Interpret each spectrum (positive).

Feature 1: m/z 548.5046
57.071 ... 8% <C4H9+>
107.050 ... 71% <C7H7O+>
149.060 ... 100% <C9H9O2+>
163.112 ... 11% <C11H15O+>
167.071 ... 53% <C9H11O3+>
196.939 ... 5%
325.979 ... 6%
419.352 ... 56%
456.983 ... 6%
475.413 ... 30%
Result: Likely Irganox 1076, CCCCCCCCCCCCCCCCCCOC(=O)CCc1cc(C(C)(C)C)c(O)c(C(C)(C)C)c1 or a close isomer (C35H62O3, [M+NH4]+). Likely class: Fatty Acyls. Estimated probability 0.73. Elutes at 17.7 min.
Possible structures for C35H62O3 [M+NH4]+ (probability): Irganox 1076, CCCCCCCCCCCCCCCCCCOC(=O)CCc1cc(C(C)(C)C)c(O)c(C(C)(C)C)c1 (0.73) | octadecyl 3-(2,3-ditert-butyl-4-hydroxyphenyl)propanoate, CCCCCCCCCCCCCCCCCCOC(=O)CCc1ccc(O)c(C(C)(C)C)c1C(C)(C)C (0.05) | something else (0.22)

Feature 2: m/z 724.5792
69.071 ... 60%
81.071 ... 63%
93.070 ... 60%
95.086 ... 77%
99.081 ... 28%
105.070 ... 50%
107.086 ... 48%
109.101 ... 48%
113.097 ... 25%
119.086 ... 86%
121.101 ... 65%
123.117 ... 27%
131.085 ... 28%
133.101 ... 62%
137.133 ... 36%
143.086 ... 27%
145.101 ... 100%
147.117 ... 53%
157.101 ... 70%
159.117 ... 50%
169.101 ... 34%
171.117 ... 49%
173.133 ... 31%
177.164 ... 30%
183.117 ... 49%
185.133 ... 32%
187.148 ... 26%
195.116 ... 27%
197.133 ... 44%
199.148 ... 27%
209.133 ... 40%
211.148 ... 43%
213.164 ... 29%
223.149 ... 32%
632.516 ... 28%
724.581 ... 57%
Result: Fragments with one fitting formula: 173.133 C13H17+, 171.117 C13H15+, 159.117 C12H15+, 157.101 C12H13+, 147.117 C11H15+, 143.086 C11H11+, 137.133 C10H17+, 133.101 C10H13+, 123.117 C9H15+, 121.101 C9H13+, 119.086 C9H11+, 113.097 C7H13O+, 109.101 C8H13+, 107.086 C8H11+, 105.070 C8H9+, 99.081 C6H11O+, 95.086 C7H11+, 93.070 C7H9+, 81.071 C6H9+, 69.071 C5H9+. Formula: undetermined. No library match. Elutes at 17.7 min.

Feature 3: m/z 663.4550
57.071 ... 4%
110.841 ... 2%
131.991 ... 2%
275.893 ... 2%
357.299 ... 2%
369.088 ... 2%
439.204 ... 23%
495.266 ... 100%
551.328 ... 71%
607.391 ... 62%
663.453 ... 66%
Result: [M+H]+ of C42H63O4P, probably Tris(2,4-di-tert-butylphenyl)phosphate, CC(C)(C)c1ccc(OP(=O)(Oc2ccc(C(C)(C)C)cc2C(C)(C)C)Oc2ccc(C(C)(C)C)cc2C(C)(C)C)c(C(C)(C)C)c1. Elutes at 17.7 min.

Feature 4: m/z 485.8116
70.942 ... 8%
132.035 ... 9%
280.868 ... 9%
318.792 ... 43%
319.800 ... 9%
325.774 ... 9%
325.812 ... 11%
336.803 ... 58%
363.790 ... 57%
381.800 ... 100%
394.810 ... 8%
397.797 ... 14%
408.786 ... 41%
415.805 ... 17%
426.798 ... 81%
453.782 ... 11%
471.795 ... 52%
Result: Reads as inorganic or metal-containing ion. Estimated probability 0.80. Elutes at 17.6 min.

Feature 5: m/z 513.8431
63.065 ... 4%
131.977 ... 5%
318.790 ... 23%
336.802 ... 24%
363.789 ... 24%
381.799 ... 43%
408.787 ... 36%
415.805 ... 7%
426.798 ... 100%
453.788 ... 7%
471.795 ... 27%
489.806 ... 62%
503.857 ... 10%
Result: Reads as inorganic or metal-containing ion. Estimated probability 0.80. Elutes at 17.6 min.

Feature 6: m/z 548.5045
57.071 ... 6% <C4H9+>
61.901 ... 4%
70.952 ... 4%
71.086 ... 7% <C5H11+>
107.050 ... 72% <C7H7O+>
110.869 ... 7%
149.060 ... 100% <C9H9O2+>
157.949 ... 5%
163.110 ... 5%
167.070 ... 45% <C9H11O3+>
325.943 ... 6%
369.231 ... 5%
419.353 ... 61% <C27H47O3+>
475.417 ... 27% <C31H55O3+ (loss of C4H11N)>
Result: Likely Irganox 1076, CCCCCCCCCCCCCCCCCCOC(=O)CCc1cc(C(C)(C)C)c(O)c(C(C)(C)C)c1 or a close isomer (C35H62O3, [M+NH4]+). Estimated probability 0.73. Elutes at 17.5 min.
Possible structures for C35H62O3 [M+NH4]+ (probability): Irganox 1076, CCCCCCCCCCCCCCCCCCOC(=O)CCc1cc(C(C)(C)C)c(O)c(C(C)(C)C)c1 (0.73) | octadecyl 3-(2,3-ditert-butyl-4-hydroxyphenyl)propanoate, CCCCCCCCCCCCCCCCCCOC(=O)CCc1ccc(O)c(C(C)(C)C)c1C(C)(C)C (0.05) | something else (0.22)

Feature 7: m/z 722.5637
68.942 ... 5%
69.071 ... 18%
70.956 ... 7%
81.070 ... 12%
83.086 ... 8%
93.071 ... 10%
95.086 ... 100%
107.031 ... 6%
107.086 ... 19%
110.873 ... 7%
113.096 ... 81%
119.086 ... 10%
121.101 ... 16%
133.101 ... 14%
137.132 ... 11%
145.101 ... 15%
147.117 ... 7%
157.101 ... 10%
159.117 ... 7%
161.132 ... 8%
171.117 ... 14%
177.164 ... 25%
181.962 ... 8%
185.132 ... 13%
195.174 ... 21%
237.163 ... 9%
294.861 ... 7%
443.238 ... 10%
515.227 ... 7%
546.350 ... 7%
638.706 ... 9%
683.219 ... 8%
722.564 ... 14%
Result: Fragments with one fitting formula: 171.117 C13H15+, 147.117 C11H15+, 121.101 C9H13+, 119.086 C9H11+, 113.096 C7H13O+, 107.086 C8H11+, 95.086 C7H11+, 93.071 C7H9+, 83.086 C6H11+, 81.070 C6H9+, 69.071 C5H9+. Formula: undetermined. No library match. Elutes at 17.8 min.

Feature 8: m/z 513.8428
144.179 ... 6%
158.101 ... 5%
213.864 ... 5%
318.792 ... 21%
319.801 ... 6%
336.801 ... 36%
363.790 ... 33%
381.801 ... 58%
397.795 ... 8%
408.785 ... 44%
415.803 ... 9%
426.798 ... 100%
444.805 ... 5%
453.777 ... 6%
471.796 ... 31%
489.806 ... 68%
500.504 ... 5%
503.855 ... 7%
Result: Reads as inorganic or metal-containing ion. Estimated probability 0.80. Elutes at 17.5 min.

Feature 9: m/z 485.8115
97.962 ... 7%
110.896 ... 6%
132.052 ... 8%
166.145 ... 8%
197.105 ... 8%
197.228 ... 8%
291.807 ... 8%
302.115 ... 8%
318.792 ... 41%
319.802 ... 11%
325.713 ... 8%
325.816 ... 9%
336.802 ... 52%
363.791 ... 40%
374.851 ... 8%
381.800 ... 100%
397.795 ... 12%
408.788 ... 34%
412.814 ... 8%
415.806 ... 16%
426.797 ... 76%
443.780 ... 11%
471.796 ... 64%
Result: Reads as inorganic or metal-containing ion. Estimated probability 0.80. Elutes at 17.4 min.

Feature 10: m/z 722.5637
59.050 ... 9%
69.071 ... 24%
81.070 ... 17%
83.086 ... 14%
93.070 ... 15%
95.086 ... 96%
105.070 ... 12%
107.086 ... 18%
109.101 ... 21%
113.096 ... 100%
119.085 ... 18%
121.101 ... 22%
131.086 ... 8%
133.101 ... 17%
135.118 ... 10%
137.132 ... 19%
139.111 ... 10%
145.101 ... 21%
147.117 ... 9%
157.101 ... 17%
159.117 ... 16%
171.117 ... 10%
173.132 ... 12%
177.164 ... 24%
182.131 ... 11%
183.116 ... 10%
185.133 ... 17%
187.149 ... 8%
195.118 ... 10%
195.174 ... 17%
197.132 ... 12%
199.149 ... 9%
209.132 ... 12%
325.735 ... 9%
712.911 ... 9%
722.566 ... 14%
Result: Fragments with one fitting formula: 171.117 C13H15+, 159.117 C12H15+, 135.118 C10H15+, 131.086 C10H11+, 121.101 C9H13+, 113.096 C7H13O+, 109.101 C8H13+, 107.086 C8H11+, 105.070 C8H9+, 95.086 C7H11+, 93.070 C7H9+, 83.086 C6H11+, 81.070 C6H9+, 69.071 C5H9+, 59.050 C3H7O+. Formula: undetermined. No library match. Elutes at 17.6 min.

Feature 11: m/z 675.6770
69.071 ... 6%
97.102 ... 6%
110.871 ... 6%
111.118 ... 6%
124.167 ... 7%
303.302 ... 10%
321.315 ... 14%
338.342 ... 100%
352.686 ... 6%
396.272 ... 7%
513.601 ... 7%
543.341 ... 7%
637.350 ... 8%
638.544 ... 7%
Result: Ion formula probably C44H87N2O2+. The call may need more than this one scan. Elutes at 17.7 min.

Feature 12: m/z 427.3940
68.944 ... 6%
69.071 ... 20% <C5H9+>
81.070 ... 38% <C6H9+>
83.086 ... 13% <C6H11+>
95.086 ... 47% <C7H11+>
107.086 ... 11% <C8H11+>
109.102 ... 45% <C8H13+>
110.874 ... 7%
110.900 ... 7%
110.931 ... 8%
111.117 ... 8% <C8H15+>
121.101 ... 14% <C9H13+>
123.117 ... 33% <C9H15+>
131.917 ... 9%
133.101 ... 10% <C10H13+>
135.116 ... 17% <C10H15+>
137.133 ... 25% <C10H17+>
147.117 ... 10% <C11H15+>
149.133 ... 26% <C11H17+>
151.112 ... 18% <C10H15O+>
161.133 ... 8% <C12H17+>
163.149 ... 13% <C12H19+>
175.149 ... 11% <C13H19+>
177.164 ... 9% <C13H21+>
189.164 ... 8% <C14H21+>
191.180 ... 8% <C14H23+>
203.179 ... 12%
217.195 ... 10% <C16H25+>
218.796 ... 7%
219.211 ... 9% <C16H27+>
309.925 ... 7%
325.679 ... 8%
409.383 ... 40% <C30H49+ (loss of H2O)>
427.394 ... 100% <C30H51O+ precursor>
Result: Likely formula C30H50O ([M+H]+, ion C30H51O+). Estimated probability 0.86. Elutes at 17.8 min.

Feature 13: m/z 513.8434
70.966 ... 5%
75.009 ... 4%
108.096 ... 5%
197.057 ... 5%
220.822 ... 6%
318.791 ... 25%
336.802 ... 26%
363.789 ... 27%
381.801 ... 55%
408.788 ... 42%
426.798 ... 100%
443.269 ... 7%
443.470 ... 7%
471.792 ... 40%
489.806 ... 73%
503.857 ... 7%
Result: Reads as inorganic or metal-containing ion. Estimated probability 0.80. Elutes at 17.8 min.

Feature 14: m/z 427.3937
68.886 ... 6%
69.071 ... 15% <C5H9+>
81.070 ... 20% <C6H9+>
83.086 ... 9% <C6H11+>
95.086 ... 24% <C7H11+>
107.086 ... 12% <C8H11+>
109.102 ... 28% <C8H13+>
121.102 ... 8% <C9H13+>
123.117 ... 17% <C9H15+>
129.055 ... 10%
133.101 ... 11% <C10H13+>
135.117 ... 14% <C10H15+>
137.132 ... 19% <C10H17+>
149.132 ... 20% <C11H17+>
163.148 ... 9% <C12H19+>
179.143 ... 9% <C12H19O+>
184.064 ... 7%
191.179 ... 8% <C14H23+>
215.180 ... 10% <C16H23+>
229.194 ... 12%
299.273 ... 8%
409.385 ... 44% <C30H49+ (loss of H2O)>
427.394 ... 100% <C30H51O+ precursor>
Result: Likely formula C30H50O ([M+H]+, ion C30H51O+). Likely class: Prenol lipids. Estimated probability 0.86. Elutes at 17.5 min.

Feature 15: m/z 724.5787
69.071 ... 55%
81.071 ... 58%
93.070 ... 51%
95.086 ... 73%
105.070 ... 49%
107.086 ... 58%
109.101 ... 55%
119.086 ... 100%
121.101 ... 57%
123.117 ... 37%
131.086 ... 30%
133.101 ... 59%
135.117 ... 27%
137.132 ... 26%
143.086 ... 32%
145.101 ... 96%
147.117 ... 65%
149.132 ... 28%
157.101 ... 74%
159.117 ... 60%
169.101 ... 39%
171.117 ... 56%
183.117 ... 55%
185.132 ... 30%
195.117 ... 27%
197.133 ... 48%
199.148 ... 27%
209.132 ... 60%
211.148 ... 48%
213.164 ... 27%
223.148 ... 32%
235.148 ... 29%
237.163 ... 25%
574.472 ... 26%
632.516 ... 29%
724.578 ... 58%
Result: Fragments with one fitting formula: 157.101 C12H13+, 143.086 C11H11+, 133.101 C10H13+, 131.086 C10H11+, 123.117 C9H15+, 121.101 C9H13+, 119.086 C9H11+, 109.101 C8H13+, 107.086 C8H11+, 105.070 C8H9+, 95.086 C7H11+, 93.070 C7H9+, 81.071 C6H9+, 69.071 C5H9+. Formula: undetermined. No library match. Elutes at 17.5 min.

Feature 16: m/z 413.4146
50.968 ... 5%
57.071 ... 10% <C4H9+>
69.070 ... 8% <C5H9+>
71.086 ... 10% <C5H11+>
79.891 ... 6%
81.070 ... 12% <C6H9+>
83.086 ... 12% <C6H11+>
95.086 ... 8% <C7H11+>
97.102 ... 8% <C7H13+>
107.086 ... 7% <C8H11+>
109.102 ... 12% <C8H13+>
110.841 ... 8%
111.116 ... 7%
123.117 ... 10% <C9H15+>
135.117 ... 7% <C10H15+>
187.837 ... 6%
192.874 ... 7%
197.151 ... 9%
287.273 ... 7%
301.289 ... 11%
308.139 ... 8%
413.416 ... 100% <C30H53+ precursor>
Result: Ion formula probably C30H53+. Estimated probability 0.81. Elutes at 17.7 min.

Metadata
Sample origin: Natronolimnobius baerhuensis
Instrument: Q Exactive
Sample metadata: material: archaeal cells, intact polar lipids; strain: JCM 12253
Title: Lipidome of archaea From Hypersaline Lakes1
